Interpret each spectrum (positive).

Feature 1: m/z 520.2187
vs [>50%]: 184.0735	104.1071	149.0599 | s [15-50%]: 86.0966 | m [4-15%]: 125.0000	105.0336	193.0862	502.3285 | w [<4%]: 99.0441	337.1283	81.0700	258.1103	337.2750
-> Ranked ion formulas (unconfirmed): C26H34NO10+ (score 0.82, explains 86%); C21H39NNaO10S+ (score 0.11, explains 93%). Under C26H34NO10+: fragment formulas: 193.0862 C11H13O3+, 149.0599 C9H9O2+, 105.0336 C7H5O+. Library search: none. Retention 5.6 min.

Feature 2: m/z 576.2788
vs [>50%]: 149.0235 [C8H5O3+] | s [15-50%]: 307.1550 [C17H23O5+]	321.1695 [C18H25O5+]	289.1436 [C17H21O4+] | m [4-15%]: 221.0811 [C12H13O4+]	235.0961 [C13H15O4+]	203.0702 [C12H11O3+]	253.1077 [C13H17O5+]	187.0967 [C9H15O4+]	217.0862 [C13H13O3+]	541.2417 [C30H37O9+ (H2O + NH3 lost)]	227.1277 [C12H19O4+]	175.0753 [C11H11O2+]	167.0339 [C8H7O4+]	111.0438 [C6H7O2+] | w [<4%]: 245.1405	559.2729	125.0963	469.1863	97.1013	111.0801	101.0601
-> Ion C30H42NO10+, likely [M+NH4]+ of C30H38O10; structure open. Retention 5.6 min.

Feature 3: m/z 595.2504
vs [>50%]: 595.2497 [C31H40NaO10+ precursor] | s [15-50%]: 361.1618 [C18H26NaO6+]	149.0233 [C8H5O3+] | m [4-15%]: 509.1769 [C26H30NaO9+ (C5H10O lost)]	107.0857 [C8H11+]	125.0965 [C8H13O+]	275.0892 [C13H16NaO5+]	459.7390	95.0856 [C7H11+]	189.1118 [C9H17O4+] | w [<4%]: 81.0703 [C6H9+]	211.7532	245.0735	81.8856
-> Ion C31H40NaO10+, likely [M+Na]+ of C31H40O10; structure open. This ion alone may not settle the call. Retention 5.6 min.

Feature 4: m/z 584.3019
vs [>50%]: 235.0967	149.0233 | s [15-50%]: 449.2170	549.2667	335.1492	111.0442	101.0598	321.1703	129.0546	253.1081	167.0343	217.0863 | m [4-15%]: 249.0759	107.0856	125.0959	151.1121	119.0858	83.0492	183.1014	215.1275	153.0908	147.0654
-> Fragments with one fitting formula: 151.1121 C10H15O+, 147.0654 C6H11O4+, 129.0546 C6H9O3+, 119.0858 C9H11+, 111.0442 C6H7O2+, 107.0856 C8H11+, 101.0598 C5H9O2+, 83.0492 C5H7O+. Formula: undetermined. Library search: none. Retention 5.6 min.

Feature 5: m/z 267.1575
vs [>50%]: 267.1568 [C13H24NaO4+ precursor] | s [15-50%]: 239.2008	81.0701 [C6H9+ (C7H15NaO4 lost)]	109.0647 [C7H9O+ (C6H15NaO3 lost)]	95.0855 [C7H11+ (C6H13NaO4 lost)]	93.0699 [C7H9+ (C6H15NaO4 lost)] | m [4-15%]: 133.1010 [C10H13+ (C3H11NaO4 lost)]	119.0856 [C9H11+ (C4H13NaO4 lost)]	249.1859	95.0492 [C6H7O+ (C7H17NaO3 lost)]	107.0854 [C8H11+ (C5H13NaO4 lost)]	139.1120 [C9H15O+ (C4H9NaO3 lost)]	121.1012 [C9H13+ (C4H11NaO4 lost)]	209.1175	123.0798 [C8H11O+ (C5H13NaO3 lost)]	249.1486	137.0597 [C8H9O2+ (C5H15NaO2 lost)]	109.1013 [C8H13+ (C5H11NaO4 lost)]	97.0649 [C6H9O+ (C7H15NaO3 lost)]	147.1166 [C11H15+ (C2H9NaO4 lost)]	151.1116 [C10H15O+ (C3H9NaO3 lost)]	137.0962 [C9H13O+ (C4H11NaO3 lost)]
-> Ion formula C13H24NaO4+; adduct and structure open. This ion alone may not settle the call. Retention 5.7 min.

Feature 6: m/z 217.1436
vs [>50%]: 125.0962 [C8H13O+ (C3H8O3 lost)]	97.1013 [C7H13+ (C4H8O4 lost)]	107.0856 [C8H11+ (C3H10O4 lost)] | s [15-50%]: 147.1168	135.0807 [C9H11O+ (C2H10O3 lost)]	161.1326	217.1397	93.0699 [C7H9+ (C4H12O4 lost)]	153.0912 [C9H13O2+ (C2H8O2 lost)]	119.0857 [C9H11+ (C2H10O4 lost)]	83.0856 [C6H11+ (C5H10O4 lost)]	81.0701 [C6H9+ (C5H12O4 lost)]	109.1013 [C8H13+ (C3H8O4 lost)]	95.0856 [C7H11+ (C4H10O4 lost)]	159.1171	157.1014	79.0544 [C6H7+ (C5H14O4 lost)]	105.0700 [C8H9+ (C3H12O4 lost)]	121.1011 [C9H13+ (C2H8O4 lost)] | m [4-15%]: 199.1484	143.0853	133.1014 [C10H13+ (CH8O4 lost)]
-> Ion C11H21O4+, likely [M+H]+ of C11H20O4; structure open. Retention 5.7 min.

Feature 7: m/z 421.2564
vs [>50%]: 149.0235 [C8H5O3+]	221.0811 [C12H13O4+] | s [15-50%]: 167.0340 [C8H7O4+]	111.0442 [C6H7O2+]	203.0703 [C12H11O3+]	239.0916 [C12H15O5+ (C10H23NaO lost)] | m [4-15%]: 293.1386	83.0493 [C5H7O+]	101.0598 [C5H9O2+]	129.0546 [C6H9O3+]	421.2545 [C22H38NaO6+ precursor]	275.1281 | w [<4%]: 201.1122	147.0652	107.0857	95.0856	93.0700	183.1015	79.0546	109.1016	165.0913	81.0702
-> Tentative composition C22H38NaO6+. This ion alone may not settle the call. Retention 5.7 min.

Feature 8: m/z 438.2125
vs [>50%]: 421.1860 [C22H29O8+ (NH3 lost)]	221.0812 [C12H13O4+] | s [15-50%]: 149.0236 [C8H5O3+]	293.1386 [C16H21O5+ (C6H11NO3 lost)] | m [4-15%]: 111.0442 [C6H7O2+]	167.0343 [C8H7O4+]	239.0917 [C12H15O5+ (C10H17NO3 lost)]	203.0703 [C12H11O3+]	275.1291 [C16H19O4+ (C6H13NO4 lost)]	129.0547 [C6H9O3+]	101.0600 [C5H9O2+]	201.1126 [C10H17O4+] | w [<4%]: 83.0494	183.1018	109.1012	107.0858	280.7846	81.0698	121.0653	147.0647	128.9337
-> Tentatively O=C1CCCCC(=O)OCCCCOC(=O)c2ccc(cc2)C(=O)OCCCCO1 or a related isomer (C22H28O8, [M+NH4]+). Retention 5.7 min.
Possible structures for C22H28O8 [M+NH4]+ (probability): PA-BD2-AA cylic, O=C1CCCCC(=O)OCCCCOC(=O)c2ccccc2C(=O)OCCCCO1 22% | O=C1CCCCC(=O)OCCCCOC(=O)c2ccc(cc2)C(=O)OCCCCO1 9% | none of these 69%

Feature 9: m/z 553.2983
vs [>50%]: 235.0967 [C13H15O4+]	149.0235 [C8H5O3+]	449.2167 [C24H33O8+ (C5H12O2 lost)]	321.1704 [C18H25O5+] | s [15-50%]: 111.0442 [C6H7O2+]	167.0341 [C8H7O4+]	253.1070 [C13H17O5+]	129.0546 [C6H9O3+]	101.0600 [C5H9O2+]	217.0864 [C13H13O3+]	535.2888 [C29H43O9+ (H2O lost)] | m [4-15%]: 215.1289 [C11H19O4+]	147.0655 [C6H11O4+]	83.0494 [C5H7O+]	125.0964 [C8H13O+]	301.2011 [C16H29O5+]	95.0489 [C6H7O+]	179.1063 [C11H15O2+]	303.1595 [C18H23O4+]	81.0701 [C6H9+]	133.1012 [C10H13+]	135.0802 [C9H11O+]
-> Ion C29H45O10+, likely [M+H]+ of C29H44O10; structure open. Retention 5.8 min.

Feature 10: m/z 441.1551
vs [>50%]: 149.0235 [C8H5O3+] | s [15-50%]: 441.1552 [C24H25O8+ precursor]	203.0704 [C12H11O3+]	221.0812 [C12H13O4+] | m [4-15%]: 369.0972 [C20H17O7+ (C4H8O lost)]	387.1078 [C20H19O8+ (C4H6 lost)]	89.0598 [C4H9O2+] | w [<4%]: 167.0342	185.0594	275.1282	133.0863	239.0919	95.0855	121.0285	109.1013	81.0702	79.0545	97.1013	85.1013
-> Tentative composition C24H25O8+. A better scan would help confirm this. Retention 5.8 min.

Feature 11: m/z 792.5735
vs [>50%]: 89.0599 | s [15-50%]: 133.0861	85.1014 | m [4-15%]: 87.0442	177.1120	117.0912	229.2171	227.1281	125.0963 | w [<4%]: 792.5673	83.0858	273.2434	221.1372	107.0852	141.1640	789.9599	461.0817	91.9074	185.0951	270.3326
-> Fragments with one fitting formula: 133.0861 C6H13O3+, 117.0912 C6H13O2+, 89.0599 C4H9O2+, 87.0442 C4H7O2+, 85.1014 C6H13+. Often a marker: 133.0861 (polyethylene glycol unit), 89.0599 (polyethylene glycol unit); isomers are possible. Formula: undetermined. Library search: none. Retention 5.8 min.

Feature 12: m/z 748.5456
vs [>50%]: 89.0599 [C4H9O2+] | s [15-50%]: 133.0860 [C6H13O3+]	85.1013 [C6H13+]	87.0443 [C4H7O2+] | m [4-15%]: 177.1122 [C8H17O4+]	117.0910 [C6H13O2+]	107.0857 [C8H11+]	125.0962 [C8H13O+]	731.5114	83.0858 [C6H11+]	227.1285 [C12H19O4+]	229.2169 [C14H29O2+]	109.1014 [C8H13+] | w [<4%]: 97.1012	185.1904	273.2407
-> Ion C36H78NO14+, likely [M+NH4]+ of C36H74O14; structure open. Retention 5.9 min.
Possible structures for C36H74O14 [M+NH4]+ (probability): CCCCCCCCCCOCCOCCOCCOCCOCCOCCOCCOCCOCCOCCOCCOCCOCCO 48% | none of these 52%

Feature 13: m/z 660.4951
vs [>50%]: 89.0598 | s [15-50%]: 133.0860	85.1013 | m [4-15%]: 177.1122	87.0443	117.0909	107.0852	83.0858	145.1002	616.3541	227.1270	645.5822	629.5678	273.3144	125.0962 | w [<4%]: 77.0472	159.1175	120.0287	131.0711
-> Fragments with one fitting formula: 133.0860 C6H13O3+, 117.0909 C6H13O2+, 107.0852 C8H11+, 89.0598 C4H9O2+, 87.0443 C4H7O2+, 85.1013 C6H13+, 83.0858 C6H11+. Often a marker: 133.0860 (polyethylene glycol unit), 89.0598 (polyethylene glycol unit); isomers are possible. Ranked ion formulas (unconfirmed): C34H72NNaO7P+ (score 0.09, explains 82%). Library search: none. Retention 5.9 min.

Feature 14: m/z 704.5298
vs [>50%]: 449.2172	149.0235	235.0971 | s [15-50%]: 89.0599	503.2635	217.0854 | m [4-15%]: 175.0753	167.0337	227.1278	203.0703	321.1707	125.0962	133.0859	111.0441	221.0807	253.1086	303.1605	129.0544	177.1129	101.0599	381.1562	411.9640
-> Fragments with one fitting formula: 133.0859 C6H13O3+, 125.0962 C8H13O+, 111.0441 C6H7O2+, 101.0599 C5H9O2+, 89.0599 C4H9O2+. Often a marker: 89.0599 (polyethylene glycol unit); isomers are possible. Formula: undetermined. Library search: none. Retention 5.9 min.

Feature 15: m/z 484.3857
vs [>50%]: 89.0598 [C4H9O2+] | s [15-50%]: 133.0860 [C6H13O3+]	85.1014 [C6H13+]	467.3580 [C24H51O8+ (NH3 lost)] | m [4-15%]: 177.1122 [C8H17O4+]	327.2011 [C14H31O8+ (C10H23N lost)]	229.2165 [C14H29O2+]	117.0911 [C6H13O2+]	273.2426	87.0442 [C4H7O2+] | w [<4%]: 83.0858	283.1759	141.1639	239.1497	185.1907	99.1171	107.0702	81.0697	131.0699	423.3340	484.3827 [C24H54NO8+ precursor]	221.1386
-> Tentatively CCCCCCCCCCOCCOCCOCCOCCOCCOCCOCCO or a related isomer (C24H50O8, [M+NH4]+). Retention 5.9 min.
Possible structures for C24H50O8 [M+NH4]+ (probability): CCCCCCCCCCOCCOCCOCCOCCOCCOCCOCCO 66% | none of these 34%

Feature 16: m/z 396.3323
vs [>50%]: 89.0599 [C4H9O2+] | s [15-50%]: 133.0861 [C6H13O3+]	85.1014 [C6H13+]	379.3065 [C20H43O6+ (NH3 lost)] | m [4-15%]: 239.1496 [C10H23O6+ (C10H23N lost)]	177.1127 [C8H17O4+] | w [<4%]: 83.0855	151.0970	229.2160	195.1221	127.1122	95.0856	117.0912	99.1170	107.0857	321.3247	273.2439	141.1636	185.1895	107.0708	323.7275	82.8948
-> Tentatively 2-[2-[2-[2-(2-decoxyethoxy)ethoxy]ethoxy]ethoxy]ethanol, CCCCCCCCCCOCCOCCOCCOCCOCCO or a related isomer (C20H42O6, [M+NH4]+). Retention 5.9 min.
Possible structures for C20H42O6 [M+NH4]+ (probability): 2-[2-[2-[2-(2-decoxyethoxy)ethoxy]ethoxy]ethoxy]ethanol, CCCCCCCCCCOCCOCCOCCOCCOCCO 51% | CCCCC(C)CCCCOCCOCCOCCOCCOCCO 6% | CCCCCCC(C)CCOCCOCCOCCOCCOCCO 5% | CC(C)CCCCCCCOCCOCCOCCOCCOCCO 4% | CCCCCC(C)CCCOCCOCCOCCOCCOCCO 4% | none of these 30%

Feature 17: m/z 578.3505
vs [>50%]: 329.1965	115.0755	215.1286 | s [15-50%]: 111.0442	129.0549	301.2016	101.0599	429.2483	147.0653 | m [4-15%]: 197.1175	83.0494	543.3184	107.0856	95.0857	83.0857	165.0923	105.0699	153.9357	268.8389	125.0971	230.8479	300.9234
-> Fragments with one fitting formula: 147.0653 C6H11O4+, 129.0549 C6H9O3+, 115.0755 C6H11O2+, 111.0442 C6H7O2+, 107.0856 C8H11+, 101.0599 C5H9O2+, 95.0857 C7H11+, 83.0857 C6H11+, 83.0494 C5H7O+. Formula: undetermined. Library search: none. Retention 5.9 min.

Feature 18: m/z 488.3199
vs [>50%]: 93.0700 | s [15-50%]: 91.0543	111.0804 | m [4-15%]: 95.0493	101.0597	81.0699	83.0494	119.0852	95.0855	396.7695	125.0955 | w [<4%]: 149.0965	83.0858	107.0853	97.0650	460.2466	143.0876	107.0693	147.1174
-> Fragments with one fitting formula: 119.0852 C9H11+, 111.0804 C7H11O+, 101.0597 C5H9O2+, 95.0493 C6H7O+, 93.0700 C7H9+, 91.0543 C7H7+, 83.0494 C5H7O+, 81.0699 C6H9+. Often a marker: 91.0543 (benzyl or tropylium); isomers are possible. Ranked ion formulas (unconfirmed): C29H46NO3S+ (score 0.47, explains 87%); C23H47NNaO8+ (score 0.39, explains 87%). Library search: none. Retention 5.9 min.

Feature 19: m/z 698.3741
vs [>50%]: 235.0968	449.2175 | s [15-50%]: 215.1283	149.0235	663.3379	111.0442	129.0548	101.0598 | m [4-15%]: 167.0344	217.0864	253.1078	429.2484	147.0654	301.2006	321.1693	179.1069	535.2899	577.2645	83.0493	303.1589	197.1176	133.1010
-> Precursor loses H2O + NH3 to 663.3379. Ranked ion formulas (unconfirmed): C35H56NO13+ (score 0.54, explains 97%). Top candidate: [M+NH4]+ of C35H52O13. Under C35H56NO13+: peaks explained: 663.3379 C35H51O12+, 535.2899 C29H43O9+, 449.2175 C24H33O8+, 429.2484 C22H37O8+, 321.1693 C18H25O5+, 303.1589 C18H23O4+, 301.2006 C16H29O5+, 253.1078 C13H17O5+, 235.0968 C13H15O4+, 217.0864 C13H13O3+, 215.1283 C11H19O4+, 197.1176 C11H17O3+, 179.1069 C11H15O2+, 167.0344 C8H7O4+, 149.0235 C8H5O3+, 147.0654 C6H11O4+, 133.1010 C10H13+, 129.0548 C6H9O3+, 111.0442 C6H7O2+, 101.0598 C5H9O2+, 83.0493 C5H7O+. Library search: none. Retention 6.0 min.

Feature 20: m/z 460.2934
vs [>50%]: 89.0598 [C4H9O2+]	363.3104 [C20H43O5+ (H3NO3S lost)] | s [15-50%]: 133.0860 [C6H13O3+]	195.1229 [C8H19O5+] | m [4-15%]: 85.1013 [C6H13+]	257.2474 [C16H33O2+]	177.1130 [C8H17O4+]	151.0965 [C6H15O4+]	111.0806 [C7H11O+]	107.0705 [C4H11O3+]	325.3296	308.9067	149.0966 [C10H13O+]
-> Likely CCCCCCCCCCCCOCCOCCOCCOCCOS(=O)(=O)O or a close isomer (C20H42O8S, [M+NH4]+). Retention 6.0 min.
Possible structures for C20H42O8S [M+NH4]+ (probability): CCCCCCCCCCCCOCCOCCOCCOCCOS(=O)(=O)O 75% | none of these 25%

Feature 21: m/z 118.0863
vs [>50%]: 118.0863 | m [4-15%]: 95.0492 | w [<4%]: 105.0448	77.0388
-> Tentative composition C5H12NO2+. Retention 6.0 min.

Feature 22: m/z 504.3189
vs [>50%]: 89.0599 [C4H9O2+]	407.3365 [C22H47O6+ (H3NO3S lost)]	133.0863 [C6H13O3+] | s [15-50%]: 85.1013 [C6H13+]	239.1485 [C10H23O6+] | m [4-15%]: 177.1123 [C8H17O4+]	443.1842	185.7988	121.0508
-> Likely C12-alkyl-5-ethoxy-sulfate, CCCCCCCCCCCCOCCOCCOCCOCCOCCOS(=O)(=O)O or a close isomer (C22H46O9S, [M+NH4]+). Class: Organic sulfuric acids and derivatives. Retention 6.1 min.
Possible structures for C22H46O9S [M+NH4]+ (probability): C12-alkyl-5-ethoxy-sulfate, CCCCCCCCCCCCOCCOCCOCCOCCOCCOS(=O)(=O)O 73% | none of these 27%

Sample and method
Organism listed for the study: Homo sapiens
Acquired on: Q Exactive
Setting: house
Extract: ethanol
Material: surface swab
Title: Homechem LCMS data
Accession: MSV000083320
